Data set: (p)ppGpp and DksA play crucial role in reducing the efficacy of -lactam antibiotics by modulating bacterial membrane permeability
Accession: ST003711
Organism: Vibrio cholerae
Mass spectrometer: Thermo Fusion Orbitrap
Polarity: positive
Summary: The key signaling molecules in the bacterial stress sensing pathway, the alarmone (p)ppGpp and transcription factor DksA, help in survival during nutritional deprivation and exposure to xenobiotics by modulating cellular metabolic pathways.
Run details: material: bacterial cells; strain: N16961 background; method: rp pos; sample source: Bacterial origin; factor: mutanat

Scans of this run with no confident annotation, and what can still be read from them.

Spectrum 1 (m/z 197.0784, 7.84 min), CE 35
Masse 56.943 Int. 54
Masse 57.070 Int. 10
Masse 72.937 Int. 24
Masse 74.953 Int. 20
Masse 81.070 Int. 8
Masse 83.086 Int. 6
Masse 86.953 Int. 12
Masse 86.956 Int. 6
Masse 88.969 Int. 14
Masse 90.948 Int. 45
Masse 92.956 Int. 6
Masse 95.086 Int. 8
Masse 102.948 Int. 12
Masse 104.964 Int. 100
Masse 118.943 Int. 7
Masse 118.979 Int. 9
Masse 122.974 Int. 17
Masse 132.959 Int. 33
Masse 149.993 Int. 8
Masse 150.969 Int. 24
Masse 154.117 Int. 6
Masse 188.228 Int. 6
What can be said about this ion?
Reads as inorganic or metal-containing ion. Estimated probability 0.80. The spectrum may be mixed.

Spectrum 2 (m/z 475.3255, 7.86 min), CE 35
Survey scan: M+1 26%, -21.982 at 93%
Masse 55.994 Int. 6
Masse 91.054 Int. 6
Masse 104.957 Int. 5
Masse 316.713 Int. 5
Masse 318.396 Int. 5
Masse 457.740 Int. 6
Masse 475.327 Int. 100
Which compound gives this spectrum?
Best ion formula, uncertain: C24H44N4NaO4+. Another ion of the same compound would help confirm this.

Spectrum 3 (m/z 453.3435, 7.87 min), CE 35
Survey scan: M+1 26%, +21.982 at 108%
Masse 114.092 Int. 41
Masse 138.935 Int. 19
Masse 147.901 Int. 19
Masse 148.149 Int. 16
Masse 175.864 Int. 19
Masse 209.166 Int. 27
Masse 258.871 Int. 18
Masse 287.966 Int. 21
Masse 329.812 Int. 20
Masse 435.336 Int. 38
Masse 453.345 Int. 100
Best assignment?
Best ion formula, uncertain: C24H45N4O4+. A better scan would help confirm this.

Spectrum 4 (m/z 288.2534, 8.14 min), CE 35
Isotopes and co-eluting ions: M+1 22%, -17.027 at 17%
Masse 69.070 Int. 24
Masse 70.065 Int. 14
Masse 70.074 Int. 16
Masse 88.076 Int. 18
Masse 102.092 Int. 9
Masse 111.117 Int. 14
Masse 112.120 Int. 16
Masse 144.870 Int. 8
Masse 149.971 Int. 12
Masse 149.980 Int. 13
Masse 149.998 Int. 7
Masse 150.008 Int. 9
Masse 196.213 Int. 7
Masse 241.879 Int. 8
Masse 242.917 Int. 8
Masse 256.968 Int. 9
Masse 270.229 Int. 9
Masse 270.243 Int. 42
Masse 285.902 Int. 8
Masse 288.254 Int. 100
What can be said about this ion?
Composition C16H34NO3+; not identified further.

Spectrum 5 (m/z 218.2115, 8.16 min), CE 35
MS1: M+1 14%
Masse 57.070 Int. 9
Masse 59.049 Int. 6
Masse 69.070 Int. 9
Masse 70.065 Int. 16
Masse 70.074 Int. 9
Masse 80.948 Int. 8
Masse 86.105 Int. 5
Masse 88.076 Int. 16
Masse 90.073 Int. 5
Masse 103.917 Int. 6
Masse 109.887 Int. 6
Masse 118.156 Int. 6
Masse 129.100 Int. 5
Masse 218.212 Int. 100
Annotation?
Best ion formula, uncertain: C12H28NO2+. Estimated probability 0.84.
Assigned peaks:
  218.212: C12H28NO2+ precursor
  88.076: C4H10NO+ (C8H18O lost)
  70.065: C4H8N+ (C8H20O2 lost)
  69.070: C5H9+ (C7H19NO2 lost)
  59.049: C3H7O+ (C9H21NO lost)
  57.070: C4H9+ (C8H19NO2 lost)
Structure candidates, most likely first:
  2-[2-hydroxyethyl(octyl)amino]ethanol, CCCCCCCCN(CCO)CCO as [M+H]+, p=0.19
  Dodecanoic acid, CCCCCCCCCCCC(=O)O as [M+NH4]+, p=0.08
  something else, p=0.73

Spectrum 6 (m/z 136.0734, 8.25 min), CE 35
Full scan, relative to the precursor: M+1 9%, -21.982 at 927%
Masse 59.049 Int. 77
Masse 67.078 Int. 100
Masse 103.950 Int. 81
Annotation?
Composition C6H11NNaO+; not identified further. Another ion of the same compound would help confirm this.

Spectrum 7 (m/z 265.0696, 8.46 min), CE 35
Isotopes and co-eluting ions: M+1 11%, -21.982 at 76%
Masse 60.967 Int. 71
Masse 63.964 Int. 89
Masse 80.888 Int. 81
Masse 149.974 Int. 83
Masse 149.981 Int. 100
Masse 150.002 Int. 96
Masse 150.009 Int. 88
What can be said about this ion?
Composition C12H10N4NaO2+; not identified further. Another ion of the same compound would help confirm this. Much of the strong signal is not assigned to this ion.

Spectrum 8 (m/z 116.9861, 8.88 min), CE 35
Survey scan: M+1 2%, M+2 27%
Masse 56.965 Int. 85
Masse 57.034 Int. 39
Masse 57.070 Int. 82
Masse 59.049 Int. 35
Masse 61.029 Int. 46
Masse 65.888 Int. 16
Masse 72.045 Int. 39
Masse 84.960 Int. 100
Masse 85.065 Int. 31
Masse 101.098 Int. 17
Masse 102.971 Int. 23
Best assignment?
Reads as inorganic or metal-containing ion. A better scan would help confirm this. Estimated probability 0.78.
